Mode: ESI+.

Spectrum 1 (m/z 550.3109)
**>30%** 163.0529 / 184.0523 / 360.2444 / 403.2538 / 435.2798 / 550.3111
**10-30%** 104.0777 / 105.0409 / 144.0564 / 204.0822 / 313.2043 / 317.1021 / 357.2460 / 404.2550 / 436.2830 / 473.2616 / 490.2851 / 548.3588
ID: Not annotated. Eluted at 256 s.

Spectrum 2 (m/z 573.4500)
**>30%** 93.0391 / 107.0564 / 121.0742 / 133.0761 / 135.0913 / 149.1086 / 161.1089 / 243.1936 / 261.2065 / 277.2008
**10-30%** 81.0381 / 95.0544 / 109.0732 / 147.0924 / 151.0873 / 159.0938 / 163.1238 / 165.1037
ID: Low-mass fragments fit 135.0913 C8H11N2+, 133.0761 C8H9N2+. Eluted at 354 s.

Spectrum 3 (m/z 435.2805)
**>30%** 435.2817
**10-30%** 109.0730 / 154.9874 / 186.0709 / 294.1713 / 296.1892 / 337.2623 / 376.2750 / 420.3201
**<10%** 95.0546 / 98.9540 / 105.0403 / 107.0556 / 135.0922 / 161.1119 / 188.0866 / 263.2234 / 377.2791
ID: No confident match or formula. Eluted at 367 s.

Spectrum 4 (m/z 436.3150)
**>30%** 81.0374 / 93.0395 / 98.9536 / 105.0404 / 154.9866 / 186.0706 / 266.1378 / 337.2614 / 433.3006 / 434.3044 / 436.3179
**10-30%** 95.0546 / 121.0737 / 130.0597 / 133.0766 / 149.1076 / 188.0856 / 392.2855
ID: Low-mass fragments fit 149.1076 C9H13N2+. Eluted at 371 s.

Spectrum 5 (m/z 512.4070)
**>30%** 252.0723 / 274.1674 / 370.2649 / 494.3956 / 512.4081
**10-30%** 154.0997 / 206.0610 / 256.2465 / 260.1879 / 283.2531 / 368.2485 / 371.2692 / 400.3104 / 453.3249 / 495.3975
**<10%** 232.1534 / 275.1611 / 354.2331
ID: Mass differences fit H2O to 494.3956. Eluted at 389 s.

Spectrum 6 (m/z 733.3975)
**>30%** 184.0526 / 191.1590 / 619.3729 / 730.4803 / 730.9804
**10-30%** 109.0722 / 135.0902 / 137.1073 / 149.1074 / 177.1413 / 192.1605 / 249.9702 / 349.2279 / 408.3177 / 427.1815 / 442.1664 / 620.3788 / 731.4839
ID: Low-mass fragments fit 149.1074 C9H13N2+, 137.1073 C8H13N2+. Eluted at 395 s.

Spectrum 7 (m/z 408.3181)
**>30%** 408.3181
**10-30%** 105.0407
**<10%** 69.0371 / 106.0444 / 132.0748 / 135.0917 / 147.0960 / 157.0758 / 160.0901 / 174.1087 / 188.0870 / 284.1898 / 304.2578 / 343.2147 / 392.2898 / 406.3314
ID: Low-mass fragments fit 157.0758 C10H9N2+, 135.0917 C8H11N2+. Eluted at 396 s.

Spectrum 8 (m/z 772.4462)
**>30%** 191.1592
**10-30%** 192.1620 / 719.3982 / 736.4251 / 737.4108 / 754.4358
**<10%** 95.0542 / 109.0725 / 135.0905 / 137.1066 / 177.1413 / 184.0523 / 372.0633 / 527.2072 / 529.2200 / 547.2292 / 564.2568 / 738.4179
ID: Mass differences fit H2O to 754.4358, 2 H2O to 736.4251. Low-mass fragments fit 137.1066 C8H13N2+. Eluted at 404 s.

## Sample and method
Source: Clitocybula atrialba
Acquired on: impact HD
Setting: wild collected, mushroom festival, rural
Material: mushroom fruiting body tissue
Extract: methanol
Study: Mount Pisgah Mushrooms 2019 Samples
MassIVE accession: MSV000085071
